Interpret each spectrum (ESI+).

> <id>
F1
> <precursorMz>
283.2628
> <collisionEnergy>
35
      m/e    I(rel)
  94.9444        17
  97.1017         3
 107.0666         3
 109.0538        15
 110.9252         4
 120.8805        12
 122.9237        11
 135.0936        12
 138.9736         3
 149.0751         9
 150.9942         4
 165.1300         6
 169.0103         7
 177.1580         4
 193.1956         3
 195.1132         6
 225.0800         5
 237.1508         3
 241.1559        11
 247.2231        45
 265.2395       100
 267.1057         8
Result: Best ion formula, uncertain: C18H35O2+. Some main peaks are unassigned, so the spectrum may be mixed. Eluted at 52.9 min.

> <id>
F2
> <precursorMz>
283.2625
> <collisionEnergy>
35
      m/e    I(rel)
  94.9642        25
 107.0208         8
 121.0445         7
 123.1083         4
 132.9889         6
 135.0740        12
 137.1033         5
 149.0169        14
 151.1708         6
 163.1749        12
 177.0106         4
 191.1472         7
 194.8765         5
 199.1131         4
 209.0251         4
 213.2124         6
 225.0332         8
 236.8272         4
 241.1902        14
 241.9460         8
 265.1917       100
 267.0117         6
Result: Best ion formula, uncertain: C18H35O2+. The call may need more than this one scan. Some main peaks are unassigned, so the spectrum may be mixed. Eluted at 53.7 min.

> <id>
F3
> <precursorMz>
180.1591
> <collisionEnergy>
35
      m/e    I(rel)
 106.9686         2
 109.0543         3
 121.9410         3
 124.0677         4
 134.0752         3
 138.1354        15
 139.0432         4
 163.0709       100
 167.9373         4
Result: Best ion formula, uncertain: C8H22NO3+. Another ion of the same compound would help confirm this. Some main peaks are unassigned, so the spectrum may be mixed. Eluted at 51.5 min.

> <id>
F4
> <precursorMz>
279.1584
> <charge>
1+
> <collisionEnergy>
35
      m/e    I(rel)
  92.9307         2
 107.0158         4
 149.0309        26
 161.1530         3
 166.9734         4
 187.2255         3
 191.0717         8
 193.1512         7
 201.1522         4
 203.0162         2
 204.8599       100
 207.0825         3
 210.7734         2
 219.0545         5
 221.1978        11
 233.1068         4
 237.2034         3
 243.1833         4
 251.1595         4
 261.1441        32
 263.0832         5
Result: Best ion formula, uncertain: C16H23O4+. The call may need more than this one scan. Some main peaks are unassigned, so the spectrum may be mixed. Eluted at 52.9 min.

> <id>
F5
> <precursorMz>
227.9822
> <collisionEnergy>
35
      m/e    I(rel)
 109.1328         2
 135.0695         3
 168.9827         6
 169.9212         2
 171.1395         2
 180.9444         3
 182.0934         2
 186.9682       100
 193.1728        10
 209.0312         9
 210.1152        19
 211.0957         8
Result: Likely inorganic or metal-containing ion. This scan alone may not settle the call. (p = 0.78). Eluted at 54.8 min.

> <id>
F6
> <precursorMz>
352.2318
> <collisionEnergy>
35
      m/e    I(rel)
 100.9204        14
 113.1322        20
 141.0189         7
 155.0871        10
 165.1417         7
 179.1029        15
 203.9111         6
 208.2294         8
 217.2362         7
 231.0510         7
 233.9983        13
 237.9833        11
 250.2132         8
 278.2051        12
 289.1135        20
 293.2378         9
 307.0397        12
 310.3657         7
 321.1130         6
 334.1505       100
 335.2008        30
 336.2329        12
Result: Unknown. Eluted at 51.7 min.

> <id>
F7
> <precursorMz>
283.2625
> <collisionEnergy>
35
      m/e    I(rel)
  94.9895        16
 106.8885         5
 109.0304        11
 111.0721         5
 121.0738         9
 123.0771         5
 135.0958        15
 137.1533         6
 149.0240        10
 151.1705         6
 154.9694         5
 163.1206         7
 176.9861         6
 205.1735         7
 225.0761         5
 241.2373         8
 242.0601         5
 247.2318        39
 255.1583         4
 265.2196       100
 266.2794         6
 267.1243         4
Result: The ion is C18H35O2+. This scan alone may not settle the call. Some main peaks are unassigned, so the spectrum may be mixed. Eluted at 51.1 min.

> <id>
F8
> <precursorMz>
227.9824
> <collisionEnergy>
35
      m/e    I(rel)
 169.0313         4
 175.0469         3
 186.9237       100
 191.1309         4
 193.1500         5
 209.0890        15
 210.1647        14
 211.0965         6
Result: Likely inorganic or metal-containing ion. This scan alone may not settle the call. (p = 0.78). Eluted at 53.7 min.

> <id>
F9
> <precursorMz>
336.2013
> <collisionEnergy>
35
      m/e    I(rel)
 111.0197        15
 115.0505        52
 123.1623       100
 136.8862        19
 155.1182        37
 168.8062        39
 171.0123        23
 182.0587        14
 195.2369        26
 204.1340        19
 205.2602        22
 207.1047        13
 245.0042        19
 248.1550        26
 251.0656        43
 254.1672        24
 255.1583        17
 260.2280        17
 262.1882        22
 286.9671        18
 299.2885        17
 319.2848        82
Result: No confident match or formula. Eluted at 53.3 min.

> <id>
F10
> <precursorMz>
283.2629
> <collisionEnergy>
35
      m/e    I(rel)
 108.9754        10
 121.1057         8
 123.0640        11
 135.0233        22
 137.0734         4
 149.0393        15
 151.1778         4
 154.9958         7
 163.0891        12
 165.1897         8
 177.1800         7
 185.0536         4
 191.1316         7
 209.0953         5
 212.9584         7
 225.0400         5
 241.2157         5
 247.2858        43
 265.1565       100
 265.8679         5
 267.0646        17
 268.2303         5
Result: Best ion formula, uncertain: C18H35O2+. Some main peaks are unassigned, so the spectrum may be mixed. Eluted at 54.1 min.

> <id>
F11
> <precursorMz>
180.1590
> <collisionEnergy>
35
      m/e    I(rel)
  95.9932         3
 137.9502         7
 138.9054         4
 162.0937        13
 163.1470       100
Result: Best ion formula, uncertain: C8H22NO3+. Another ion of the same compound would help confirm this. Some main peaks are unassigned, so the spectrum may be mixed. Eluted at 51.6 min.

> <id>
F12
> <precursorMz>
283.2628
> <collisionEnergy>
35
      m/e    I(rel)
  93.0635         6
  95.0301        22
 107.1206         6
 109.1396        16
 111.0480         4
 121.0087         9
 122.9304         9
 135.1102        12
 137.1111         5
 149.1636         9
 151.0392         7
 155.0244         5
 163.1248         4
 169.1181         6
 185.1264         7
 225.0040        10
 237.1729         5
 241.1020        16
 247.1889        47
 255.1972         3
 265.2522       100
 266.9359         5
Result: C18H35O2+; most likely C18H34O2 as [M+H]+. No structure assigned. Some main peaks are unassigned, so the spectrum may be mixed. Eluted at 51.1 min.

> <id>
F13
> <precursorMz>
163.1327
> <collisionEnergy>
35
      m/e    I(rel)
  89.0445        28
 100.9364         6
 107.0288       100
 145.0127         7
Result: Best ion formula, uncertain: C8H19O3+. Some main peaks are unassigned, so the spectrum may be mixed. Eluted at 51.5 min.

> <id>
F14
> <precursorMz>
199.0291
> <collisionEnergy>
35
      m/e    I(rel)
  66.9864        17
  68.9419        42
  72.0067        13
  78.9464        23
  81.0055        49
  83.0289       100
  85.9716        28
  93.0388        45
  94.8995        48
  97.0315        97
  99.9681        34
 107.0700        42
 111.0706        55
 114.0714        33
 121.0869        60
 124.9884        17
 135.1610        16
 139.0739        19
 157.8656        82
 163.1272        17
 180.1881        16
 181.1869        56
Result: Mass differences fit C5H8O4 to 66.9864. Eluted at 51.2 min.

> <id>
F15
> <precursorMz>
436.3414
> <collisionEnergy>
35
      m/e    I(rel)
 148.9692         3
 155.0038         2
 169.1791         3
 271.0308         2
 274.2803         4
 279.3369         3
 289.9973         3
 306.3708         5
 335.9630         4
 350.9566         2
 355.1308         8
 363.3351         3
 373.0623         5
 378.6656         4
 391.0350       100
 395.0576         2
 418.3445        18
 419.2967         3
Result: Best ion formula, uncertain: C26H46NO4+. Some main peaks are unassigned, so the spectrum may be mixed. Eluted at 52.4 min.

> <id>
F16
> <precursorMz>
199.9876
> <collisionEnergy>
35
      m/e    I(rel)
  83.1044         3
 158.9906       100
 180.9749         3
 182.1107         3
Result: Likely inorganic or metal-containing ion. This scan alone may not settle the call. (p = 0.78). Eluted at 54.8 min.

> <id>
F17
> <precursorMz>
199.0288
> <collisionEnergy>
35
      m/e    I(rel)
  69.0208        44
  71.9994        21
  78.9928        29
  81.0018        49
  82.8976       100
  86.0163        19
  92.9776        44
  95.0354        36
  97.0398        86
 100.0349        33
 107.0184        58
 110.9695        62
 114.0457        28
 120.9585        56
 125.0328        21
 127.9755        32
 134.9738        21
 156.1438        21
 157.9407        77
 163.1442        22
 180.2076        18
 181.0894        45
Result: Unknown. Eluted at 52.2 min.

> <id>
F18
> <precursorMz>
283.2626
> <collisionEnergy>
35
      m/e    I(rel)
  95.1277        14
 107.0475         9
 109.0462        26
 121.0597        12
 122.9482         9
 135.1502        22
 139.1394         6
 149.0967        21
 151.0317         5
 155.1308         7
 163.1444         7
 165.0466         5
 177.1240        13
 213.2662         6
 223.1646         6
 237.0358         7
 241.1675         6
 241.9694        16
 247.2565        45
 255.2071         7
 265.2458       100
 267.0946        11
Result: No annotation. Eluted at 53.7 min.

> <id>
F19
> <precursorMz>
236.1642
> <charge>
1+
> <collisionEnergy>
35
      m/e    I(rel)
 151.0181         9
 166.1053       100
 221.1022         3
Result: Best ion formula, uncertain: C14H22NO2+. This scan alone may not settle the call. Some main peaks are unassigned, so the spectrum may be mixed. Eluted at 54.8 min.

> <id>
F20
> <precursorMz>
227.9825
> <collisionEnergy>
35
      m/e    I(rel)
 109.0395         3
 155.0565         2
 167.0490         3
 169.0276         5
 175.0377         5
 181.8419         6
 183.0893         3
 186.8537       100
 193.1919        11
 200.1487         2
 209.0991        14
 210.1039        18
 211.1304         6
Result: Likely inorganic or metal-containing ion. This scan alone may not settle the call. (p = 0.78). Eluted at 54.7 min.

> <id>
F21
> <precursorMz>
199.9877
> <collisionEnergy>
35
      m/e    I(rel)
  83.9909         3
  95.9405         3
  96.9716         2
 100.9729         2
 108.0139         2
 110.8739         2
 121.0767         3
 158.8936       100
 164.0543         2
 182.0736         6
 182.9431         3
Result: Likely inorganic or metal-containing ion. This scan alone may not settle the call. (p = 0.78). Eluted at 54.5 min.

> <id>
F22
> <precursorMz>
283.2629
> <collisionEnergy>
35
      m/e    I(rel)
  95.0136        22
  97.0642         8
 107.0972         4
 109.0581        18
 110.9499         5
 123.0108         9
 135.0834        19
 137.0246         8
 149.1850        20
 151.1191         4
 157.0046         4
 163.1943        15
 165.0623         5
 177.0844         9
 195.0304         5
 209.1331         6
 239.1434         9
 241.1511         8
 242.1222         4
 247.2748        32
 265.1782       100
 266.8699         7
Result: Best ion formula, uncertain: C18H35O2+. Some main peaks are unassigned, so the spectrum may be mixed. Eluted at 51.5 min.

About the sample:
Instrument: LTQ-FT (Thermo Fisher Scientific)
Run details: blank injection
Dataset: LC-MS analysis of parsley
